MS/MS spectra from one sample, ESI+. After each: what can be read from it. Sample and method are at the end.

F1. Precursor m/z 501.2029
501.2028 | 1000 [C29H29N2O6+ (precursor)]
486.1783 | 71 [C28H26N2O6+•]
485.1708 | 93 [C28H25N2O6+ loss of CH4]
471.1552 | 88 [C27H23N2O6+ loss of C2H6]
457.1754 | 69 [C27H25N2O5+ loss of C2H4O]
338.1385 | 126 [C20H20NO4+ loss of C9H9NO2]
336.1230 | 334 [C20H18NO4+ loss of C9H11NO2]
323.1132 | 85
322.1072 | 538 [C19H16NO4+ loss of C10H13NO2]
308.0919 | 144 [C18H14NO4+ loss of C11H15NO2]
Interpretation: Tentative composition C29H29N2O6+. CE 27.5.

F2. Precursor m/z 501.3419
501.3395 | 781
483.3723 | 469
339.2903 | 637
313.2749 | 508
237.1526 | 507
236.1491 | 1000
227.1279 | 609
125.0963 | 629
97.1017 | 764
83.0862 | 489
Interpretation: Losses from the precursor: C6H10O5 to 339.2903. Low-mass fragments fit 125.0963 C8H13O+, 97.1017 C7H13+, 83.0862 C6H11+. CE 27.5.

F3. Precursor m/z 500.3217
484.1017 | 254
336.1234 | 372
334.1071 | 276
320.0913 | 762
303.2331 | 512 [C20H31O2+ loss of C6H15NO6]
285.2212 | 1000
267.2105 | 802 [C20H27+]
147.1169 | 292 [C11H15+]
135.1170 | 316 [C10H15+]
109.1015 | 476 [C8H13+]
Interpretation: C26H46NO8+; most likely C26H42O8 as [M+NH4]+. No structure assigned. Class: Prenol lipids. CE 27.5.

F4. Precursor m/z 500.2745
500.2750 | 1000 [C23H44NNaO7P+ (precursor)]
457.2329 | 389 [C21H39NaO7P+ loss of C2H5N]
439.2202 | 141
337.2732 | 139 [C21H37O3+ loss of C2H7NNaO4P]
195.0030 | 166 [C3H9NaO6P+]
120.9665 | 164
95.0861 | 99 [C7H11+]
81.0707 | 102 [C6H9+]
69.0707 | 56 [C5H9+]
67.0550 | 82 [C5H7+]
Interpretation: Tentatively the lipid LPE 18:2 (C23H44NO7P, [M+Na]+). CE 27.5.

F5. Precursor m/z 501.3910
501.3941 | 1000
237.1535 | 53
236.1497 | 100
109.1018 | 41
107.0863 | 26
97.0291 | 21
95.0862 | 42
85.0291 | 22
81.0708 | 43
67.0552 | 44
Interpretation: Low-mass fragments fit 109.1018 C8H13+, 97.0291 C5H5O2+, 95.0862 C7H11+, 85.0291 C4H5O2+. CE 27.5.

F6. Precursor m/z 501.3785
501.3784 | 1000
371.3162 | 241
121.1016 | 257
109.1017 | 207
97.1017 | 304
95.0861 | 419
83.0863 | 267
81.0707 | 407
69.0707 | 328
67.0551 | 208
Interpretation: Low-mass fragments fit 121.1016 C9H13+, 109.1017 C8H13+, 97.1017 C7H13+, 95.0861 C7H11+, 83.0863 C6H11+. CE 27.5.

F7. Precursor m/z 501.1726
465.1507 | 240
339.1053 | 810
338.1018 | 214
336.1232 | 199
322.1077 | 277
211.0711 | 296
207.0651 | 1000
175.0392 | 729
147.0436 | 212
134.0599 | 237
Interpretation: Losses from the precursor: 2 H2O to 465.1507. Candidate ion formulas, none certain: C22H33N2O7S2+ 0.25. CE 27.5.

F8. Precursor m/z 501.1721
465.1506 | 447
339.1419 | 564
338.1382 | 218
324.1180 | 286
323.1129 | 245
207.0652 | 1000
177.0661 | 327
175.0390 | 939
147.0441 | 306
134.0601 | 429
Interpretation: Losses from the precursor: 2 H2O to 465.1506, C12H20O10 to 177.0661. Candidate ion formulas, none certain: C22H33N2O7S2+ 0.11. CE 27.5.

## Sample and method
Species named by the depositors: Coptis chinensis
MS platform: Q Exactive
Project: Reference metabolome of Coptis chinensis, several tissues, redundant spectra removed
